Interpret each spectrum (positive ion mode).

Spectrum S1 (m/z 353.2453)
95.050 6 C6H7O+
95.085 8 C7H11+
97.102 6 C7H13+
118.940 6
145.098 6
185.032 6
185.043 6
188.793 5
199.990 5
241.122 23 C16H17O2+
256.113 6
297.183 100 C20H25O2+
310.028 6
330.722 6
Result: Ion formula probably C24H33O2+. Retention time: 36.7 min.

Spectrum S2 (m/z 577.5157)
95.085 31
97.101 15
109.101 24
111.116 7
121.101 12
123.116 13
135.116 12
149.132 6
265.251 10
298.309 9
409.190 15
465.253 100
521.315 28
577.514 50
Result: Ion formula probably C37H69O4+. Retention time: 35.5 min.

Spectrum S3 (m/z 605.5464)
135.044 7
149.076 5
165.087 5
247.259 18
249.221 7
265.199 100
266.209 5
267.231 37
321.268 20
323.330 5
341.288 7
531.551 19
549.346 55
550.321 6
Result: Ion formula probably C39H73O4+. This scan alone may not settle the call. Retention time: 35.5 min.

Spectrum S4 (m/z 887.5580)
282.955 43
341.270 5
343.339 4
545.533 4
562.679 2
563.543 4
603.482 4
605.673 22
627.554 100 C38H75O6+
645.566 3
725.639 3
756.605 5
802.480 4
869.713 5
Result: Ion C45H85NaO13P+, likely [M+Na]+ of C45H85O13P; structure open. Class: Glycerophospholipids. This scan alone may not settle the call. Retention time: 35.8 min.

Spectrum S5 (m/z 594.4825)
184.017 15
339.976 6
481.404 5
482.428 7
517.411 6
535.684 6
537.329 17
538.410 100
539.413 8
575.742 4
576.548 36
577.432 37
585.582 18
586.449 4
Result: The ion is C32H69NO6P+. This scan alone may not settle the call. Much of the strong signal is not assigned to this ion. Retention time: 36.0 min.

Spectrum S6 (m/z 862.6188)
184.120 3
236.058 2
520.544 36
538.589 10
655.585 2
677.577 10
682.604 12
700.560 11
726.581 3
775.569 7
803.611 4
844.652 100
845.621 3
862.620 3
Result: Ion formula probably C46H88NO13+. This scan alone may not settle the call. Much of the strong signal is not assigned to this ion. Retention time: 36.1 min.

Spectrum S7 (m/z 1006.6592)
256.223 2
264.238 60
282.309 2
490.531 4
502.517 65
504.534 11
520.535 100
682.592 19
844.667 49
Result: The ion is C52H96NO17+. This scan alone may not settle the call. Much of the strong signal is not assigned to this ion. Retention time: 35.4 min.

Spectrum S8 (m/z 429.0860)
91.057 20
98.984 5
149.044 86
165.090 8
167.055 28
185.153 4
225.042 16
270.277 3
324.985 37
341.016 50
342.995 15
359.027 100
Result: Reads as siloxane background ion. Retention time: 35.3 min.

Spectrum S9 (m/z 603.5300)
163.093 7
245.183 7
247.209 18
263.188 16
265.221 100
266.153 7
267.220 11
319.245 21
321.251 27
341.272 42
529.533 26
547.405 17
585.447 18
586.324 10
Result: Ion formula probably C39H71O4+. This scan alone may not settle the call. Retention time: 36.0 min.

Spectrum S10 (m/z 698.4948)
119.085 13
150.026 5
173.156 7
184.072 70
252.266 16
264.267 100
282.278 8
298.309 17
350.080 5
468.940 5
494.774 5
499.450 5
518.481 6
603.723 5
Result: By mass alone: 119.085 C9H11+. Ranked ion formulas (unconfirmed): C42H68NO7+ (60% of fragment height). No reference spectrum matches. Retention time: 35.4 min.

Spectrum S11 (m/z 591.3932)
423.206 11 C26H32O3P+
479.269 100 C30H40O3P+
535.332 30 C34H48O3P+
Result: Ion C38H56O3P+, likely [M+H]+ of C38H55O3P; structure open. Class: Benzene and substituted derivatives. Retention time: 35.8 min.
Structure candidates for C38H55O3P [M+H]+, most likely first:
- (4-tert-butylphenyl) bis(2,4-ditert-butylphenyl) phosphite, CC(C)(C)c1ccc(OP(Oc2ccc(C(C)(C)C)cc2C(C)(C)C)Oc2ccc(C(C)(C)C)cc2C(C)(C)C)cc1 0.12
- something else 0.88

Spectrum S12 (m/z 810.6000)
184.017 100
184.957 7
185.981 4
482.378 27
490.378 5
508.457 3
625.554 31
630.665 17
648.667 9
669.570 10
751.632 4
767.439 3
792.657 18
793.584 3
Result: Ion formula probably C46H85NO8P+. This scan alone may not settle the call. Retention time: 35.3 min.

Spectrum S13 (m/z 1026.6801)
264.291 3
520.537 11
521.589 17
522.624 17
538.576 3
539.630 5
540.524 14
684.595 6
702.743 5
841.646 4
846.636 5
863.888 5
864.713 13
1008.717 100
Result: Ion formula probably C52H98NO18+. The selected precursor is its M+2 isotope peak. Retention time: 35.3 min.

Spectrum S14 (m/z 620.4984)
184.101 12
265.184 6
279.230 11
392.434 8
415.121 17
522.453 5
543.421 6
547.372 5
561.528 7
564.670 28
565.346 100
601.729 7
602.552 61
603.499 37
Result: The ion is C34H71NO6P+. This scan alone may not settle the call. Retention time: 35.6 min.

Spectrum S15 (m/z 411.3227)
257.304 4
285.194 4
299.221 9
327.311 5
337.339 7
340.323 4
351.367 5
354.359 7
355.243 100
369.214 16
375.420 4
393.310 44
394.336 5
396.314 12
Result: Ion formula probably C28H43O2+. This scan alone may not settle the call. Retention time: 35.4 min.

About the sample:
Species: Homo sapiens
Acquired on: LTQ Orbitrap Velos
Study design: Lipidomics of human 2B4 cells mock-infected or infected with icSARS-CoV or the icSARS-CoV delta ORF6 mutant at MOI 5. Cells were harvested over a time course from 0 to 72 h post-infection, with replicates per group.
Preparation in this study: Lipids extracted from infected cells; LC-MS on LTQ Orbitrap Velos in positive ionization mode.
Run details: dose: MOI 5; treatment: mock infection; time: 72 h post-infection; strain: 2B4; material: cells; method: lipidomics, positive ionization, LTQ Orbitrap Velos
Dataset: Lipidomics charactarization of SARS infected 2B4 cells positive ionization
Keywords: proteomics
Accession: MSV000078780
